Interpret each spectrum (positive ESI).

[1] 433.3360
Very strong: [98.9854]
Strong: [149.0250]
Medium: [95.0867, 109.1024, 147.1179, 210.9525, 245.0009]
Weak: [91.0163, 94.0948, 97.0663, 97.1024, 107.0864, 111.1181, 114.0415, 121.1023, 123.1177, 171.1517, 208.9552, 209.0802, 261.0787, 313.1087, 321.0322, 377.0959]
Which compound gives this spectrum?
Tentative composition C27H45O4+. Some main peaks are unassigned, so the spectrum may be mixed. Retention time: 67.8 min.

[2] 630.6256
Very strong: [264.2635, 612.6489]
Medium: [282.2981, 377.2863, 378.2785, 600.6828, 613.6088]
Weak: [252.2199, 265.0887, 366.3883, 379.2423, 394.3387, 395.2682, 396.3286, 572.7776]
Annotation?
Composition C42H80NO2+; not identified further. This scan alone may not settle the call. Some main peaks are unassigned, so the spectrum may be mixed. Retention time: 69.6 min.

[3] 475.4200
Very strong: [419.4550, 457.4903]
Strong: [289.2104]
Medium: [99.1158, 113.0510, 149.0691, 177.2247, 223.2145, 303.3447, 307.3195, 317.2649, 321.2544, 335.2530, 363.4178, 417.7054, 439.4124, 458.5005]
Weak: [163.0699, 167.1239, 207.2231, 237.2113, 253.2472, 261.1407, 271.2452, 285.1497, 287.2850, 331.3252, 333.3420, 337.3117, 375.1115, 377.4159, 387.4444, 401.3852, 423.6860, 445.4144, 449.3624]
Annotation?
Tentative composition C31H55O3+. This scan alone may not settle the call. Some main peaks are unassigned, so the spectrum may be mixed. Retention time: 68.3 min.

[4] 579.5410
Very strong: [579.5409 [precursor]]
Strong: [95.0866 [C7H11+]]
Medium: [97.1023 [C7H13+], 109.1024 [C8H13+], 111.1181 [C8H15+], 123.1182 [C9H15+], 137.1339 [C10H17+], 239.2396 [C16H31O+], 267.2713 [C18H35O+], 296.2979, 310.3138, 313.3247, 327.3404]
Weak: [99.0815, 99.1180, 101.0609, 125.1338 [C9H17+], 139.1497, 151.1497 [C11H19+], 165.1655 [C12H21+], 179.1817, 221.2288 [C16H29+], 249.2603 [C18H33+], 282.2825, 295.3140, 309.3296, 324.3299, 341.3567, 450.4348]
Identity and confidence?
Tentative composition C37H71O4+. Retention time: 69.1 min.

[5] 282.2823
Very strong: [282.2822 [precursor]]
Strong: [247.2446 [C18H31+ (loss of H2O + NH3)]]
Medium: [95.0866 [C7H11+], 97.1022 [C7H13+], 100.0768 [C5H10NO+], 109.1023 [C8H13+], 111.1181 [C8H15+], 114.0925 [C6H12NO+], 121.1024 [C9H13+], 128.1083 [C7H14NO+], 135.1182 [C10H15+], 142.1241 [C8H16NO+], 149.1339 [C11H17+], 163.1499, 265.2555 [C18H33O+ (loss of NH3)]]
Weak: [97.0659 [C6H9O+], 107.0866 [C8H11+], 111.0817 [C7H11O+], 123.1180 [C9H15+], 125.0972 [C8H13O+], 125.1337 [C9H17+], 137.1338 [C10H17+], 139.1132 [C9H15O+], 151.1496 [C11H19+], 153.1290 [C10H17O+], 156.1400 [C9H18NO+], 165.1655 [C12H21+], 167.1449 [C11H19O+], 170.1557 [C10H20NO+], 177.1656, 181.1607 [C12H21O+], 184.1713 [C11H22NO+ (loss of C7H14)], 191.1815, 198.1874 [C12H24NO+ (loss of C6H12)], 212.2029 [C13H26NO+ (loss of C5H10)], 226.2191 [C14H28NO+ (loss of C4H8)]]
What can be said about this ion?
Tentatively the lipid FA 18:1 amide (C18H35NO, [M+H]+). Estimated probability 0.50. Retention time: 69.5 min.

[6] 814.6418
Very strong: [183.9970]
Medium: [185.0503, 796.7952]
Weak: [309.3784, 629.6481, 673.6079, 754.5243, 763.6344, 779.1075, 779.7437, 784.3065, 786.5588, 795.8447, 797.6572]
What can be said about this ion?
Tentatively the lipid PC 38:2 (C46H88NO8P, [M+H]+). This scan alone may not settle the call. Estimated probability 0.65. Retention time: 68.1 min.

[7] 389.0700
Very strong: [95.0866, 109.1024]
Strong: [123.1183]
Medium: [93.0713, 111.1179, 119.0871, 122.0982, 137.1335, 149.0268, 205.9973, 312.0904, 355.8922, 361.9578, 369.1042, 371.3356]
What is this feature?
Small ions: 137.1335 C10H17+, 123.1183 C9H15+, 122.0982 C8H12N+, 119.0871 C9H11+, 111.1179 C8H15+, 109.1024 C8H13+, 95.0866 C7H11+, 93.0713 C7H9+. Formula: undetermined. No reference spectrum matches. Retention time: 69.5 min.

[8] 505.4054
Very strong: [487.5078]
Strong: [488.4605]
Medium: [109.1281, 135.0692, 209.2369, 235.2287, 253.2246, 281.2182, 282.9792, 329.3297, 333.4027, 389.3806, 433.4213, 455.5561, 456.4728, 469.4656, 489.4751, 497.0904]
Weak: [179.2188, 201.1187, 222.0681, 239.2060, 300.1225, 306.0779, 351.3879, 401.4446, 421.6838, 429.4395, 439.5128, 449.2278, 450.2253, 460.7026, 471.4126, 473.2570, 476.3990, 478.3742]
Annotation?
Tentative composition C30H53N2O4+. This scan alone may not settle the call. Retention time: 69.0 min.

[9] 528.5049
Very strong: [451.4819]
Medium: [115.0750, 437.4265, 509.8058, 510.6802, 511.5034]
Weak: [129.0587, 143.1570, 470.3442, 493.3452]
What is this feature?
Tentative composition C32H66NO4+. This scan alone may not settle the call. Estimated probability 0.70. Retention time: 69.2 min.

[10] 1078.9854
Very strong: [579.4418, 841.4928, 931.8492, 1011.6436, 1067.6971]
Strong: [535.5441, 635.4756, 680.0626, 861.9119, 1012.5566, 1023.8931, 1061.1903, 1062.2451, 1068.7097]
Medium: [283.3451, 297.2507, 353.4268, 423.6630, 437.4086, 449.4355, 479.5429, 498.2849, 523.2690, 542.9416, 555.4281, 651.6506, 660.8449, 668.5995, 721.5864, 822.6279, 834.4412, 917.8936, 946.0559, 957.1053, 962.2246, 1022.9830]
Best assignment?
Tentative composition C70H128NO6+. Some main peaks are unassigned, so the spectrum may be mixed. Retention time: 68.4 min.

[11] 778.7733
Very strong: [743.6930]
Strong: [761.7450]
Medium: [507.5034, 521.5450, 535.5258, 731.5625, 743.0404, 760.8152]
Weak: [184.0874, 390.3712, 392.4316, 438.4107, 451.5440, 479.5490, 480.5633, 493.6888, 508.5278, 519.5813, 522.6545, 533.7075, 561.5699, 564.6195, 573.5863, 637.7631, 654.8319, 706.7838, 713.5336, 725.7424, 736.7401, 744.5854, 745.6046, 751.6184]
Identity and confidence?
Tentative composition C50H100NO4+. This scan alone may not settle the call. Some main peaks are unassigned, so the spectrum may be mixed. Retention time: 69.7 min.

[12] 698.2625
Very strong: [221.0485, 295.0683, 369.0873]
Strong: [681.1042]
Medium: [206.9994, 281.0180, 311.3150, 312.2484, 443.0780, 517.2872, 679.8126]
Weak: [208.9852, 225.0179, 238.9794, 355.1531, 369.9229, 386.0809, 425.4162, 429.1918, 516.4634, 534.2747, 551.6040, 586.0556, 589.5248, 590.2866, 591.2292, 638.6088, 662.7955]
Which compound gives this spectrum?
Likely siloxane background ion. This scan alone may not settle the call. Estimated probability 0.93. Retention time: 69.1 min.

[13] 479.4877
Very strong: [479.4876 [precursor]]
Strong: [425.4403 [C28H57O2+ (loss of C4H6)]]
Medium: [95.0866 [C7H11+], 97.1023 [C7H13+], 109.1024 [C8H13+], 111.1181 [C8H15+], 123.1182 [C9H15+]]
Weak: [103.0765 [C5H11O2+], 111.0816, 115.0767, 121.1027 [C9H13+], 125.0975 [C8H13O+], 125.1338 [C9H17+], 129.0925, 135.1183 [C10H15+], 137.1339 [C10H17+], 139.1132 [C9H15O+], 149.1341 [C11H17+], 151.1500 [C11H19+], 153.1290 [C10H17O+], 157.1240, 163.1500 [C12H19+], 167.1449 [C11H19O+], 171.1394, 177.1660, 181.1606 [C12H21O+], 191.1817, 195.1764, 209.1922, 243.2348, 257.2505, 299.2969, 313.3136, 389.4181 [C28H53+ (loss of C4H10O2)], 405.4138 [C28H53O+ (loss of C4H10O)], 407.4294 [C28H55O+ (loss of C4H8O)]]
Best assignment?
Tentative composition C32H63O2+. Estimated probability 0.58. Retention time: 69.3 min.

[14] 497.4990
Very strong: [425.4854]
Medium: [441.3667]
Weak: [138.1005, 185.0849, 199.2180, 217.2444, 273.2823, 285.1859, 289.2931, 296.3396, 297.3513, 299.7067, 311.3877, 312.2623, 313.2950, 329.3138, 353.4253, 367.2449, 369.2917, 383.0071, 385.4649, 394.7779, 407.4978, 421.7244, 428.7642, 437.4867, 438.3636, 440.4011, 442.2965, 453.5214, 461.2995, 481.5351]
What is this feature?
Tentative composition C32H65O3+. This scan alone may not settle the call. Retention time: 69.4 min.

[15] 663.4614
Very strong: [495.2715 [C30H40O4P+]]
Strong: [439.2078 [C26H32O4P+]]
Medium: [383.1449 [C22H24O4P+], 551.3342 [C34H48O4P+]]
Weak: [217.0202, 363.1759, 607.3981]
What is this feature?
[M+H]+ of C42H63O4P, probably Tris(2,4-di-tert-butylphenyl)phosphate, CC(C)(C)c1ccc(OP(=O)(Oc2ccc(C(C)(C)C)cc2C(C)(C)C)Oc2ccc(C(C)(C)C)cc2C(C)(C)C)c(C(C)(C)C)c1. Likely class: Organic phosphoric acids and derivatives. Estimated probability 0.78. Retention time: 68.5 min.
Structure candidates for C42H63O4P [M+H]+, most likely first: Tris(2,4-di-tert-butylphenyl)phosphate, CC(C)(C)c1ccc(OP(=O)(Oc2ccc(C(C)(C)C)cc2C(C)(C)C)Oc2ccc(C(C)(C)C)cc2C(C)(C)C)c(C(C)(C)C)c1: 0.78; tris(3,5-ditert-butylphenyl) phosphate, CC(C)(C)c1cc(OP(=O)(Oc2cc(C(C)(C)C)cc(C(C)(C)C)c2)Oc2cc(C(C)(C)C)cc(C(C)(C)C)c2)cc(C(C)(C)C)c1: 0.04; none of these: 0.18

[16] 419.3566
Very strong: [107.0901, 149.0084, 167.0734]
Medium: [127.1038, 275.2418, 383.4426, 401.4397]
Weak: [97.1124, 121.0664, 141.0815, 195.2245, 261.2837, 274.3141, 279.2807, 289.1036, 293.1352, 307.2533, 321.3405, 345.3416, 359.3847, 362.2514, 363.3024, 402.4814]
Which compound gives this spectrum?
Composition C27H47O3+; not identified further. This scan alone may not settle the call. Some main peaks are unassigned, so the spectrum may be mixed. Retention time: 68.3 min.

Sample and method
Organism: Mus musculus
Mass spectrometer: LTQ Orbitrap Velos
Preparation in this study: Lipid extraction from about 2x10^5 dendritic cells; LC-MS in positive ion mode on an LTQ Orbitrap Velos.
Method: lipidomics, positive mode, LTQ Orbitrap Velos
Time: 24 h
Treatment: mock inoculum
Material: dendritic cells
Study: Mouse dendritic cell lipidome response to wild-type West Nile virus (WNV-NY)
